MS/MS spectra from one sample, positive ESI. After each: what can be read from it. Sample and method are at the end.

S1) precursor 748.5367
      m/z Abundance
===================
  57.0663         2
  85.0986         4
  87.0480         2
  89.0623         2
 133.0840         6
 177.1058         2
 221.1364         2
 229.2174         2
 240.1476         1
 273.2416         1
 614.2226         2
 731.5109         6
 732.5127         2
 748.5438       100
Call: Mass differences fit NH3 to 731.5109. [M+NH4]+ of C36H74O14; a weak lead is CCCCCCCCCCOCCOCCOCCOCCOCCOCCOCCOCCOCCOCCOCCOCCOCCO or something close to it. Retention 138 s.

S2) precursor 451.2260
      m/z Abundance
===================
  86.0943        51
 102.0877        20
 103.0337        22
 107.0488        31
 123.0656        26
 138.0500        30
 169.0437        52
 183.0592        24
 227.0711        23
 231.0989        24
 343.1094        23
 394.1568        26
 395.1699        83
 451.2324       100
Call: Composition C22H36NaO8+; not identified further. Another ion of the same compound would help confirm this. Retention 110 s.

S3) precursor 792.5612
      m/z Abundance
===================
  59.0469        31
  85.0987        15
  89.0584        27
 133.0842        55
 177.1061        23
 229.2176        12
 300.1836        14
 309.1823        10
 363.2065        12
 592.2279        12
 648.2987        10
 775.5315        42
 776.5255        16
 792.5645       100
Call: Mass differences fit NH3 to 775.5315. Ion C38H82NO15+, likely [M+NH4]+ of C38H78O15; structure open. This scan alone may not settle the call. Retention 138 s.
Possible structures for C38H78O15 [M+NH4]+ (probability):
  CCCCCCCCCCOCCOCCOCCOCCOCCOCCOCCOCCOCCOCCOCCOCCOCCOCCO: 29%
  something else: 71%

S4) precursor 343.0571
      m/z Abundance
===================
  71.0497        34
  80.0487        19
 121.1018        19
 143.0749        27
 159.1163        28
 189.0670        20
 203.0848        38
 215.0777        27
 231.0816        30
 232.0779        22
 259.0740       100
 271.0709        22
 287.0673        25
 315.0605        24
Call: Mass differences fit CO to 315.0605. Small ions: 121.1018 C9H13+. Formula: undetermined. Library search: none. Retention 112 s.

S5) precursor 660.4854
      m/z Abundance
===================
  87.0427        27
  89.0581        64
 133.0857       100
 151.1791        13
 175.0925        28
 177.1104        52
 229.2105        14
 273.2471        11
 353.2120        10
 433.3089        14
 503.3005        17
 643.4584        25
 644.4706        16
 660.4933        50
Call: Mass differences fit NH3 to 643.4584. [M+NH4]+ of C32H66O12; a weak lead is CCCCCCCCCCOCCOCCOCCOCCOCCOCCOCCOCCOCCOCCOCCO or something close to it. Class: Organooxygen compounds. Retention 140 s.
Possible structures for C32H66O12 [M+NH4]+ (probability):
  CCCCCCCCCCOCCOCCOCCOCCOCCOCCOCCOCCOCCOCCOCCO: 44%
  something else: 56%

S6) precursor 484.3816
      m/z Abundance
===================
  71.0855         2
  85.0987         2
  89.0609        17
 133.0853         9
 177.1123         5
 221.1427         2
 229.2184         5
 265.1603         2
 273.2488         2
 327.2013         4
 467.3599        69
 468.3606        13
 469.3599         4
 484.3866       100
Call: [M+NH4]+ of C24H50O8; a weak lead is CCCCCCCCCCOCCOCCOCCOCCOCCOCCOCCO or something close to it. Class: Organooxygen compounds. Retention 141 s.
Possible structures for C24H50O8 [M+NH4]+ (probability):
  CCCCCCCCCCOCCOCCOCCOCCOCCOCCOCCO: 57%
  CC(C)CCCCCCCOCCOCCOCCOCCOCCOCCOCCO: 6%
  something else: 37%

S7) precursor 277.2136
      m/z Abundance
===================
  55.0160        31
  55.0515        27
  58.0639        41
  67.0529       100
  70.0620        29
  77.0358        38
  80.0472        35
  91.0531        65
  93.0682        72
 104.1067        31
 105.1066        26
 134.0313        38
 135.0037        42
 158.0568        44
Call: Best ion formula, uncertain: C18H29O2+. This scan alone may not settle the call. Some main peaks are unassigned, so the spectrum may be mixed. Retention 103 s.

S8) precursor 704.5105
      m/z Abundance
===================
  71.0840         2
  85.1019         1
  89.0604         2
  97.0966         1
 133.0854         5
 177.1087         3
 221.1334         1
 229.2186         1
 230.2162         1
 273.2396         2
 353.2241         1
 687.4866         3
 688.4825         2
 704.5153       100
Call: Mass differences fit NH3 to 687.4866. Best ion formula, uncertain: C34H74NO13+. Class: Organooxygen compounds. Retention 138 s.

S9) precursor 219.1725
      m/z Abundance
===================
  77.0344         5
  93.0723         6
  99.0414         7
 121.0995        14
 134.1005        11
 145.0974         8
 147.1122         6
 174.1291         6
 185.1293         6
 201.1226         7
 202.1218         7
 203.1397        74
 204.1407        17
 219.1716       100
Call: Composition C15H23O+; not identified further. This scan alone may not settle the call. Retention 107 s.

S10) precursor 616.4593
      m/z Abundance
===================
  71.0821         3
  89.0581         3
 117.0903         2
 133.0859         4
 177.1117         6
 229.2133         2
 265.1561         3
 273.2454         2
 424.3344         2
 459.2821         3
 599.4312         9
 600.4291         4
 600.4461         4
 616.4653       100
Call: Mass differences fit NH3 to 599.4312. Best ion formula, uncertain: C30H66NO11+. Retention 139 s.

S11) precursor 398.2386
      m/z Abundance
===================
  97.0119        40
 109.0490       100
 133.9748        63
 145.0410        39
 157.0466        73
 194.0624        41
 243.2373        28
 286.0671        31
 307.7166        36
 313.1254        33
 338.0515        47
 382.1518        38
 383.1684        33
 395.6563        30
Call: Composition C21H33N3NaO3+; not identified further. Another ion of the same compound would help confirm this. Retention 126 s.

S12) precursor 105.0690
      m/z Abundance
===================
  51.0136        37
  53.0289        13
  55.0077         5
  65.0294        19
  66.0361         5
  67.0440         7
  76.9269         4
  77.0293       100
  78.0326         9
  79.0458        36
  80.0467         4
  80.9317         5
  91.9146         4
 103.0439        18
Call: Best ion formula, uncertain: C8H9+. This scan alone may not settle the call. Some main peaks are unassigned, so the spectrum may be mixed. Retention 119 s.

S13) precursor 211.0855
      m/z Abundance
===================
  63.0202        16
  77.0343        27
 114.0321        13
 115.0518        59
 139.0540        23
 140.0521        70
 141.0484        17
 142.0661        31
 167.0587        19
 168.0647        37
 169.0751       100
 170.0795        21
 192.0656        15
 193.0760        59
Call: Mass differences fit H2O to 193.0760, C2H2O to 169.0751. Composition C13H11N2O+; not identified further. This scan alone may not settle the call. Some main peaks are unassigned, so the spectrum may be mixed. Retention 117 s.

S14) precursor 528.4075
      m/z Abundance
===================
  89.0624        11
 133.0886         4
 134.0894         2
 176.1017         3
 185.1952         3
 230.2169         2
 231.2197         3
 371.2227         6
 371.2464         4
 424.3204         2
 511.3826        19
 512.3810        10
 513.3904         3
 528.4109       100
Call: Mass differences fit NH3 to 511.3826. Best ion formula, uncertain: C26H58NO9+. Retention 141 s.

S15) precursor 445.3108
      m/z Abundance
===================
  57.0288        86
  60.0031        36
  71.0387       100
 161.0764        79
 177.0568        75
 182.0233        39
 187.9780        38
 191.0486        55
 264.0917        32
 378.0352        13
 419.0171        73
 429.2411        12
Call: Best ion formula, uncertain: C22H46NaO7+. Another ion of the same compound would help confirm this. Some main peaks are unassigned, so the spectrum may be mixed. Retention 143 s.

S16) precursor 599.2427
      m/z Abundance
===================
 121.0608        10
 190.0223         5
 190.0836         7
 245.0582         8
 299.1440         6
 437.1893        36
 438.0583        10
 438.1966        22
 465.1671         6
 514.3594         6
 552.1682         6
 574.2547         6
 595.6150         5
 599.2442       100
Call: Mass differences fit C6H10O5 to 437.1893. Best ion formula, uncertain: C30H40NaO11+. Retention 108 s.

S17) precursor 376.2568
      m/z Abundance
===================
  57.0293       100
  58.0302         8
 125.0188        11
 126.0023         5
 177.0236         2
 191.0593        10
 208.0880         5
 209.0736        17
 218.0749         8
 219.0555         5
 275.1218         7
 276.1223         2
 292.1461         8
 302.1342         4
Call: Composition C21H34N3O3+; not identified further. This scan alone may not settle the call. Some main peaks are unassigned, so the spectrum may be mixed. Retention 125 s.

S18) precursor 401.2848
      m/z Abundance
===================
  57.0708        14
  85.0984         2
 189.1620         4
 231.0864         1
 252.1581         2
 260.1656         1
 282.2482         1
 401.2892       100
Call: [M+Na]+ of C20H42O6; a weak lead is 2-[2-[2-[2-(2-decoxyethoxy)ethoxy]ethoxy]ethoxy]ethanol, CCCCCCCCCCOCCOCCOCCOCCOCCO or something close to it. Class: Organooxygen compounds. Another ion of the same compound would help confirm this. Retention 144 s.

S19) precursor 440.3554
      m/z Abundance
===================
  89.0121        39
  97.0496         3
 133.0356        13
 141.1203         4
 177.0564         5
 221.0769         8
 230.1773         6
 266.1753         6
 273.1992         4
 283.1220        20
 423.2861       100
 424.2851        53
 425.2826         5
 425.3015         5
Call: Composition C22H50NO7+; not identified further. This scan alone may not settle the call. Some main peaks are unassigned, so the spectrum may be mixed. Retention 142 s.

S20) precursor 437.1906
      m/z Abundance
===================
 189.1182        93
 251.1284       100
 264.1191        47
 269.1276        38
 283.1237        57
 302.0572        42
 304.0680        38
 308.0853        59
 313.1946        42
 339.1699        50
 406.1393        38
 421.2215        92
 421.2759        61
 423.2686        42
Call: Best ion formula, uncertain: C24H30NaO6+. Another ion of the same compound would help confirm this. Retention 133 s.

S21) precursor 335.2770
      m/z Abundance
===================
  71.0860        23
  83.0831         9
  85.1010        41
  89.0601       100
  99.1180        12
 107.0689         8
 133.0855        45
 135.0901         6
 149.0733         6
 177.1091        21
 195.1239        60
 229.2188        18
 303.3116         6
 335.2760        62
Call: [M+H]+ of C18H38O5; a weak lead is 2-[2-[2-(2-decoxyethoxy)ethoxy]ethoxy]ethanol, CCCCCCCCCCOCCOCCOCCOCCO or something close to it. Retention 144 s.
Possible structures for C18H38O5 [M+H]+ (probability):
  2-[2-[2-(2-decoxyethoxy)ethoxy]ethoxy]ethanol, CCCCCCCCCCOCCOCCOCCOCCO: 54%
  2-[2-[2-[2-(3-methylnonoxy)ethoxy]ethoxy]ethoxy]ethanol, CCCCCCC(C)CCOCCOCCOCCOCCO: 6%
  2-[2-[2-[2-(2-methylnonoxy)ethoxy]ethoxy]ethoxy]ethanol, CCCCCCCC(C)COCCOCCOCCOCCO: 3%
  something else: 37%

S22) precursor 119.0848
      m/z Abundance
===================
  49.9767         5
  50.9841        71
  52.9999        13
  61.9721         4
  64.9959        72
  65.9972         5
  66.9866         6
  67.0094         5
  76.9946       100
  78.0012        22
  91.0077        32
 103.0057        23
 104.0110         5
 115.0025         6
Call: Composition C9H11+; not identified further. This scan alone may not settle the call. Some main peaks are unassigned, so the spectrum may be mixed. Retention 127 s.

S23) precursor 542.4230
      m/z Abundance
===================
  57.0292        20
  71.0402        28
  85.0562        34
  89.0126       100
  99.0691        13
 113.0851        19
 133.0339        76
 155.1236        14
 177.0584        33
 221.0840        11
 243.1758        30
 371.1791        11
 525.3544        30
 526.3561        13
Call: Best ion formula, uncertain: C27H60NO9+. This scan alone may not settle the call. Some main peaks are unassigned, so the spectrum may be mixed. Retention 148 s.

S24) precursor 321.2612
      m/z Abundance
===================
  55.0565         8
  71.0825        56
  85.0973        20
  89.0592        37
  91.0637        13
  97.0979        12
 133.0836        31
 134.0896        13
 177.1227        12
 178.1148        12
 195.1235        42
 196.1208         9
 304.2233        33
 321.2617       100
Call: Best ion formula, uncertain: C17H37O5+. Retention 137 s.

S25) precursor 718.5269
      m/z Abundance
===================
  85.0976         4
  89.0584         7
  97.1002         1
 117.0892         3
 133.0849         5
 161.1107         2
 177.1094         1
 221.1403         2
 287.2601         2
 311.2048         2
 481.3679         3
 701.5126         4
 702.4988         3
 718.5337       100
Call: Best ion formula, uncertain: C35H76NO13+. Retention 145 s.

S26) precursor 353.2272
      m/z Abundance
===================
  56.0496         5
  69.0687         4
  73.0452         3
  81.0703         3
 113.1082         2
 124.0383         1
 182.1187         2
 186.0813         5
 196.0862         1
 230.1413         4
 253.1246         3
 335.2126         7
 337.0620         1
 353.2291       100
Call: Best ion formula, uncertain: C18H34NaO5+. This scan alone may not settle the call. Retention 112 s.

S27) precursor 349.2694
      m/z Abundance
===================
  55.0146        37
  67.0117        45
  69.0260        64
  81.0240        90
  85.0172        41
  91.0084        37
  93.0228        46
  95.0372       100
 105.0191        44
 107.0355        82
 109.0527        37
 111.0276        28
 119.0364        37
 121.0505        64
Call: Best ion formula, uncertain: C20H38NaO3+. Another ion of the same compound would help confirm this. Some main peaks are unassigned, so the spectrum may be mixed. Retention 132 s.

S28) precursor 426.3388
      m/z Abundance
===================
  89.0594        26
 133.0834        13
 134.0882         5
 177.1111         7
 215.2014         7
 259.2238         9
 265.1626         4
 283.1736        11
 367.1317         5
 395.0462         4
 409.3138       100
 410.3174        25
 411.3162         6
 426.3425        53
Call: Mass differences fit NH3 to 409.3138. Ion C21H48NO7+, likely [M+NH4]+ of C21H44O7; structure open. Class: Organooxygen compounds. This scan alone may not settle the call. Retention 135 s.
Possible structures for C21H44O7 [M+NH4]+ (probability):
  CCCCCCCCCOCCOCCOCCOCCOCCOCCO: 27%
  something else: 73%

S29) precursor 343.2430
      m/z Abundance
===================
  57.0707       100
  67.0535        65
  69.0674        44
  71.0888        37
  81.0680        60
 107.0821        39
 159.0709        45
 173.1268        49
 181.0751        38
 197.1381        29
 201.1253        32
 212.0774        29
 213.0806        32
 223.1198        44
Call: Composition C17H36NaO5+; not identified further. Another ion of the same compound would help confirm this. Some main peaks are unassigned, so the spectrum may be mixed. Retention 136 s.

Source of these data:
Species: Antarctic bacteria
Mass spectrometer: Agilent QTOF
Study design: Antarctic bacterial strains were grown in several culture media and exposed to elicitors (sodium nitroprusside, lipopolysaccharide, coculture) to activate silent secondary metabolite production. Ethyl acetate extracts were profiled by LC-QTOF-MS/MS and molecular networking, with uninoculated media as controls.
Medium: IMA
Treatment: untreated control
Dataset: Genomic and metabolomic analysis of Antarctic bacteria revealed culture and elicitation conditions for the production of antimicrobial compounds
